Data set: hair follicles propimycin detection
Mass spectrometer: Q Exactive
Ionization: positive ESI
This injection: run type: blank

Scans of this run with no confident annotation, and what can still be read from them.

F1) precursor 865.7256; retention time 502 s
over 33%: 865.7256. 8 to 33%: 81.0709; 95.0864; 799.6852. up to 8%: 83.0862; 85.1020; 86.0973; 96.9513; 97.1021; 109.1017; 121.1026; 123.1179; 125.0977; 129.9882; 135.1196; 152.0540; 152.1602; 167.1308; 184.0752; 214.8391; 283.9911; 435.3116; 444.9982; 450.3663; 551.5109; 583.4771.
By mass alone: 123.1179 C9H15+, 121.1026 C9H13+, 109.1017 C8H13+, 97.1021 C7H13+, 95.0864 C7H11+, 86.0973 C5H12N+, 85.1020 C6H13+, 83.0862 C6H11+, 81.0709 C6H9+.

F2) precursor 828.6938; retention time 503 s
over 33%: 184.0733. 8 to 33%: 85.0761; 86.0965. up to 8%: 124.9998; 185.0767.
Probably SM 42:3;O2, C47H91N2O6P, as [M+NH4]+. Another ion of the same compound would help confirm this. Confidence 0.75.
Annotated peaks: m/z 85.0761 C4H9N2+ | m/z 86.0965 C5H12N+

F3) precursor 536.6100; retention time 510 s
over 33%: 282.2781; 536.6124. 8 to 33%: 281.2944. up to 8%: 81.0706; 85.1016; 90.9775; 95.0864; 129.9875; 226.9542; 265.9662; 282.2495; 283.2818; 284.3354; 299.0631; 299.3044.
By mass alone: 95.0864 C7H11+, 85.1016 C6H13+.

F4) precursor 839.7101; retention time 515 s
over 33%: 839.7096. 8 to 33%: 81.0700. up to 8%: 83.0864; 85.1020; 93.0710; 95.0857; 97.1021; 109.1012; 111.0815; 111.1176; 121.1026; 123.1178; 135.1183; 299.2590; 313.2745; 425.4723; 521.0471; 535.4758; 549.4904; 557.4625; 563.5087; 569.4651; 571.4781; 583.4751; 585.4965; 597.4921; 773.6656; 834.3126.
Tentative composition C52H96NaO6+.
Annotated peaks: m/z 81.0700 C6H9+ | m/z 83.0864 C6H11+ | m/z 85.1020 C6H13+ | m/z 93.0710 C7H9+ | m/z 95.0857 C7H11+ | m/z 97.1021 C7H13+ | m/z 109.1012 C8H13+ | m/z 111.0815 C7H11O+ | m/z 111.1176 C8H15+ | m/z 121.1026 C9H13+ | m/z 123.1178 C9H15+ | m/z 135.1183 C10H15+ | m/z 299.2590 C18H35O3+ | m/z 313.2745 C19H37O3+ | m/z 425.4723 C29H61O+ | m/z 557.4625 C36H61O4+ | m/z 563.5087 C36H67O4+ | m/z 571.4781 C37H63O4+ | m/z 583.4751 C36H64NaO4+ | m/z 597.4921 C37H66NaO4+ | m/z 839.7096 precursor

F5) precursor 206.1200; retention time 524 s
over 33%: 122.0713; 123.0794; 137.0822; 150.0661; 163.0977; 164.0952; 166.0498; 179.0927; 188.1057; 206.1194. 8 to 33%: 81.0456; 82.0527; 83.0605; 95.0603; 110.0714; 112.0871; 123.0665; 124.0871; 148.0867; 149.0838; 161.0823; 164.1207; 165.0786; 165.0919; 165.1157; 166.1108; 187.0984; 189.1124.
Unknown.

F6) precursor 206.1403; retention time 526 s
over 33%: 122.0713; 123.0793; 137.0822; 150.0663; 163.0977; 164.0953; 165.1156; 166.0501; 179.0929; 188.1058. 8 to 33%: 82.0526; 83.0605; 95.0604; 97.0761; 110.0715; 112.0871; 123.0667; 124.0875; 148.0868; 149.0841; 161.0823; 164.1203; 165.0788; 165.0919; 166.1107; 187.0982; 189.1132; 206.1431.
Tentative composition C10H16N5+. The call may need more than this one scan. Confidence 0.68.
Annotated peaks: m/z 83.0605 C4H7N2+ | m/z 95.0604 C5H7N2+ | m/z 97.0761 C5H9N2+ | m/z 110.0715 C5H8N3+ (loss of C5H8N2) | m/z 112.0871 C5H10N3+ (loss of C5H6N2) | m/z 122.0713 C6H8N3+ (loss of C4H8N2) | m/z 123.0667 C5H7N4+ (loss of C5H9N) | m/z 124.0875 C6H10N3+ (loss of C4H6N2) | m/z 137.0822 C6H9N4+ (loss of C4H7N) | m/z 148.0868 C8H10N3+ (loss of C2H6N2) | m/z 149.0841 C7H9N4+ (loss of C3H7N) | m/z 161.0823 C8H9N4+ (loss of C2H7N) | m/z 163.0977 C8H11N4+ (loss of C2H5N) | m/z 166.1107 C7H12N5+ (loss of C3H4) | m/z 189.1132 C10H13N4+ (loss of NH3)

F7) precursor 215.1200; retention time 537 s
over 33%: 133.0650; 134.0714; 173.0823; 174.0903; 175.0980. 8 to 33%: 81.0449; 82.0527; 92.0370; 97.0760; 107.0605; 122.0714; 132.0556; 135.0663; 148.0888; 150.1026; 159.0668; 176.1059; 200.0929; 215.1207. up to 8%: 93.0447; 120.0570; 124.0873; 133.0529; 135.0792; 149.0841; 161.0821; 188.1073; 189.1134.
Tentative formulas, best first: C13H15N2O+ 0.32.

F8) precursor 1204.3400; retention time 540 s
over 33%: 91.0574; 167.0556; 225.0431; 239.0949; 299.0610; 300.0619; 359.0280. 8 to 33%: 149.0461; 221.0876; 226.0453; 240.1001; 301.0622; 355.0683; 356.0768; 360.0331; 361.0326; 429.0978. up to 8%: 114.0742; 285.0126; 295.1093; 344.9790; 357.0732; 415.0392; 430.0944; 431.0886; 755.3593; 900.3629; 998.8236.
Reads as siloxane background ion. Confidence 0.95.

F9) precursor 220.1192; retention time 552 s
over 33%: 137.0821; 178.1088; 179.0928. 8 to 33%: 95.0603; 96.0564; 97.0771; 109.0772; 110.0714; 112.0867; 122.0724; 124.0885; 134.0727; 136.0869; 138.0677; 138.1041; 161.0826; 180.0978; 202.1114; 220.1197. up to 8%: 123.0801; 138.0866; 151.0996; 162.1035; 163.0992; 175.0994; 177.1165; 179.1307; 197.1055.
Tentative composition C10H14N5O+. Confidence 0.69.
Annotated peaks: m/z 95.0603 C5H7N2+ | m/z 96.0564 C4H6N3+ | m/z 97.0771 C5H9N2+ | m/z 109.0772 C6H9N2+ | m/z 110.0714 C5H8N3+ | m/z 112.0867 C5H10N3+ | m/z 122.0724 C6H8N3+ (loss of C4H6N2O) | m/z 136.0869 C7H10N3+ (loss of C3H4N2O) | m/z 137.0821 C6H9N4+ (loss of C4H5NO) | m/z 138.0677 C6H8N3O+ (loss of C4H6N2) | m/z 161.0826 C8H9N4+ (loss of C2H5NO) | m/z 162.1035 C9H12N3+ (loss of CH2N2O) | m/z 175.0994 C9H11N4+ (loss of CH3NO) | m/z 178.1088 C8H12N5+ (loss of C2H2O) | m/z 179.0928 C8H11N4O+ (loss of C2H3N) | m/z 220.1197 precursor

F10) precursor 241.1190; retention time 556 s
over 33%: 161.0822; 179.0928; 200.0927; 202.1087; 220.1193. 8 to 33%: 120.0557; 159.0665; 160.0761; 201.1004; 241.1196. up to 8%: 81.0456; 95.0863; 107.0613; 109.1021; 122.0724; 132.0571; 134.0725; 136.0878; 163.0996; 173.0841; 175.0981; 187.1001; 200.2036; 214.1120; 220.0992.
By mass alone: 109.1021 C8H13+, 81.0456 C4H5N2+.

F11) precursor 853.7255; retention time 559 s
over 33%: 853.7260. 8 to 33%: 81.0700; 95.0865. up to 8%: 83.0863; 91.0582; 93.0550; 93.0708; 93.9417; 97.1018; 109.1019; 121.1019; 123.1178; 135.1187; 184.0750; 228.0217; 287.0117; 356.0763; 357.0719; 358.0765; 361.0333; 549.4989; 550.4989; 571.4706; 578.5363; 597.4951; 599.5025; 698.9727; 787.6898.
Tentative composition C53H98NaO6+.
Annotated peaks: m/z 81.0700 C6H9+ | m/z 83.0863 C6H11+ | m/z 93.0550 C3H9O3+ | m/z 93.0708 C7H9+ | m/z 95.0865 C7H11+ | m/z 97.1018 C7H13+ | m/z 109.1019 C8H13+ | m/z 121.1019 C9H13+ | m/z 123.1178 C9H15+ | m/z 135.1187 C10H15+ | m/z 549.4989 C37H66NaO+ | m/z 853.7260 precursor

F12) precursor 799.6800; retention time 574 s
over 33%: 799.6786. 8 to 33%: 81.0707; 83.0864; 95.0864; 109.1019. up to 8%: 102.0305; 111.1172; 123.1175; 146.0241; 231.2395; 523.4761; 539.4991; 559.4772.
By mass alone: 123.1175 C9H15+, 111.1172 C8H15+, 109.1019 C8H13+, 95.0864 C7H11+, 83.0864 C6H11+, 81.0707 C6H9+.

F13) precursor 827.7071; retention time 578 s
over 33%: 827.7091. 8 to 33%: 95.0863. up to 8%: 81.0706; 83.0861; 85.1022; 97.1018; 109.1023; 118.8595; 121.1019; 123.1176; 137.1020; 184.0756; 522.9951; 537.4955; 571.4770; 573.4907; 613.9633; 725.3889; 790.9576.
By mass alone: 123.1176 C9H15+, 121.1019 C9H13+, 109.1023 C8H13+, 97.1018 C7H13+, 95.0863 C7H11+, 85.1022 C6H13+, 83.0861 C6H11+, 81.0706 C6H9+.

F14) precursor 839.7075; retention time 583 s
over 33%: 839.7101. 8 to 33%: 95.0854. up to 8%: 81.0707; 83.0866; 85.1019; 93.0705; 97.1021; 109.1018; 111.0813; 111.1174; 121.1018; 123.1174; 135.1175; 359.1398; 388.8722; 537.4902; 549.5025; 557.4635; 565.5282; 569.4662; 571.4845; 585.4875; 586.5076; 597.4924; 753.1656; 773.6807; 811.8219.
Tentative composition C52H96NaO6+.
Annotated peaks: m/z 81.0707 C6H9+ | m/z 83.0866 C6H11+ | m/z 85.1019 C6H13+ | m/z 93.0705 C7H9+ | m/z 95.0854 C7H11+ | m/z 97.1021 C7H13+ | m/z 109.1018 C8H13+ | m/z 111.0813 C7H11O+ | m/z 111.1174 C8H15+ | m/z 121.1018 C9H13+ | m/z 123.1174 C9H15+ | m/z 135.1175 C10H15+ | m/z 549.5025 C37H66NaO+ | m/z 597.4924 C37H66NaO4+ | m/z 839.7101 precursor

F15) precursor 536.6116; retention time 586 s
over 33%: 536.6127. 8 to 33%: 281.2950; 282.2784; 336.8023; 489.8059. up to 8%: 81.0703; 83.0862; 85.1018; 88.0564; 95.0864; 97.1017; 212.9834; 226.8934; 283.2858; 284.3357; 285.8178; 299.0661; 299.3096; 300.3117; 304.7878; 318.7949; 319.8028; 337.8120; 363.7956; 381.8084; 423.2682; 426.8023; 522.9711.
By mass alone: 97.1017 C7H13+, 95.0864 C7H11+, 85.1018 C6H13+, 83.0862 C6H11+.
